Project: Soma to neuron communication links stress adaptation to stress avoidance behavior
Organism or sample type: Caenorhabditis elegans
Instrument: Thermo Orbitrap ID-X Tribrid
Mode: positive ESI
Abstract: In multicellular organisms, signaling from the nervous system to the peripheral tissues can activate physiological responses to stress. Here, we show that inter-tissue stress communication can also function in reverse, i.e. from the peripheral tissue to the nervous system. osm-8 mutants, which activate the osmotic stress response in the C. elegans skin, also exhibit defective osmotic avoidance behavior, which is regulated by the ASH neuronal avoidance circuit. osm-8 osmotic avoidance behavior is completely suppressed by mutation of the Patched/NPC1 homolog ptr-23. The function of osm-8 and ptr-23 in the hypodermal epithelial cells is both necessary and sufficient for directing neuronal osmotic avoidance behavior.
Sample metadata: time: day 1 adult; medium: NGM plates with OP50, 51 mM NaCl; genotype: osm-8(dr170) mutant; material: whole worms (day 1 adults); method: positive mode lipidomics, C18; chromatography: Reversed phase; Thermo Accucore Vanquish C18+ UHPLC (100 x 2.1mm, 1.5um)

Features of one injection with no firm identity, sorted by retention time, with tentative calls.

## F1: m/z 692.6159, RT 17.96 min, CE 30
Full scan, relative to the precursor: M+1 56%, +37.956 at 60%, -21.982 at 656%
[88.1115,136] [C5H14N+] [102.1275,109] [C6H16N+] [144.4267,113] [692.6157,999] [C41H83NNaO5+ precursor]
-> Lipid Cer 41:0;O4 (C41H83NO5, [M+Na]+); chains and positions are not fixed. Another ion of the same compound would help confirm this.

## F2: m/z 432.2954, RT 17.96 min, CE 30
[58.5917,143] [88.1119,999] [C5H14N+] [102.1276,186] [C6H16N+] [183.6682,122] [204.5991,121]
-> Ion formula probably C22H42NO7+. The spectrum may be mixed.
Candidates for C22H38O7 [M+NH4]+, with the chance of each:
Ascorbyl palmitate, CCCCCCCCCCCCCCCC(=O)OCC(O)C1OC(=O)C(O)=C1O: 0.30
other: 0.70

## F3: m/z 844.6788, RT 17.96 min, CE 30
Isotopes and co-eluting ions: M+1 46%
[184.0731,999] [C5H15NO4P+]
-> C48H95NO8P+; most likely C48H94NO8P as [M+H]+. No structure assigned. Likely class: Glycerophospholipids.
